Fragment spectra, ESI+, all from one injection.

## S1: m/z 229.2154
95.0857 [14] C7H11+, 97.1018 [9] C7H13+,
103.0754 [68] C5H11O2+, 105.0341 [9],
109.1013 [16] C8H13+, 115.9641 [21],
117.0912 [25] C6H13O2+, 131.1065 [12] C7H15O2+ (C7H14 lost),
145.1227 [9] C8H17O2+ (C6H12 lost), 151.0390 [22],
173.1530 [8] C10H21O2+ (C4H8 lost), 183.1170 [7],
187.0737 [12], 187.1117 [12],
201.1270 [16], 211.1118 [16],
211.1493 [10], 229.2168 [100] C14H29O2+ precursor
ID: Tentative composition C14H29O2+. Retention time: 8 s.
Ranked candidates for C14H28O2 [M+H]+: Methyl tridecanoate, CCCCCCCCCCCCC(=O)OC: 0.32 | other: 0.68

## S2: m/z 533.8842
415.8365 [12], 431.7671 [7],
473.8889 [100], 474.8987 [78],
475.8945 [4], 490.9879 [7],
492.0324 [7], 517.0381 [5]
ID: Likely inorganic or metal-containing ion. Retention time: 10 s.

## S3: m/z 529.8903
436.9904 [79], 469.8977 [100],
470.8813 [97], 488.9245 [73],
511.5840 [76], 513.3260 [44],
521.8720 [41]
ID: Likely inorganic or metal-containing ion. Retention time: 10 s.

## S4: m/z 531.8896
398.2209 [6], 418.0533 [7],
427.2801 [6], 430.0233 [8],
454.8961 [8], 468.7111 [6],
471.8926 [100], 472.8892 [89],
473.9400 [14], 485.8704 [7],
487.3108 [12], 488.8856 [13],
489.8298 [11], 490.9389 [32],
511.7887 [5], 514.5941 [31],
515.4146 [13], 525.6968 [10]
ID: Likely inorganic or metal-containing ion. Retention time: 11 s.

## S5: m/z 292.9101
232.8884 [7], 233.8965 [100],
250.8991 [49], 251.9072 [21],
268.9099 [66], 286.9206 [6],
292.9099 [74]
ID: Likely inorganic or metal-containing ion. Retention time: 12 s.

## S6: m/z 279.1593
95.0858 [10] C7H11+, 98.9757 [11],
107.0856 [11] C8H11+, 109.1013 [16] C8H13+,
121.1013 [12] C9H13+, 123.1167 [14] C9H15+,
135.1170 [7] C10H15+, 149.0234 [100] C8H5O3+,
149.1326 [12] C11H17+, 153.1267 [6] C10H17O+,
197.1320 [10] C15H17+ (CH6O4 lost), 201.0448 [7],
209.8977 [6], 219.0577 [6],
243.2107 [7], 261.1826 [12],
261.2221 [10], 261.2567 [9]
ID: C16H23O4+; most likely C16H22O4 as [M+H]+. No structure assigned. Class: Benzene and substituted derivatives. Retention time: 14 s.

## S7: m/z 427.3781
101.0597 [54] C5H9O2+, 111.0441 [100] C6H7O2+,
129.0546 [62] C6H9O3+, 147.0653 [5] C6H11O4+,
269.2097 [6], 302.9229 [8]
ID: C26H51O4+; most likely C26H50O4 as [M+H]+. No structure assigned. Retention time: 17 s.
Ranked candidates for C26H50O4 [M+H]+: bis(8-methylnonyl) hexanedioate, CC(C)CCCCCCCOC(=O)CCCCC(=O)OCCCCCCCC(C)C: 0.21 | didecyl hexanedioate, CCCCCCCCCCOC(=O)CCCCC(=O)OCCCCCCCCCC: 0.08 | bis(5-methyl-2-propan-2-ylhexyl) hexanedioate, CC(C)CCC(COC(=O)CCCCC(=O)OCC(CCC(C)C)C(C)C)C(C)C: 0.03 | other: 0.68

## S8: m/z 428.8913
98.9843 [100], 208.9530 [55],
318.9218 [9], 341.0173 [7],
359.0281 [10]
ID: Composition C9H16Cl6O4P+; not identified further. Retention time: 21 s.

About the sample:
Organism: Homo sapiens
Mass spectrometer: LTQ Orbitrap Velos
Study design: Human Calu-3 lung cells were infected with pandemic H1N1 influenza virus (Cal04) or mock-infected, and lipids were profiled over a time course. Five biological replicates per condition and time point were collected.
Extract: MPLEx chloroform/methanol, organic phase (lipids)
Time: 0 h
Method: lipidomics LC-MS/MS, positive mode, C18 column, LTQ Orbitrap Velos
Strain: Calu-3
Material: cultured lung cells, lipid extract
Treatment: pandemic H1N1 influenza virus (Cal04)
Data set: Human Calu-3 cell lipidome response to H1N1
Keywords: omics, lipidomics, H7N9
MassIVE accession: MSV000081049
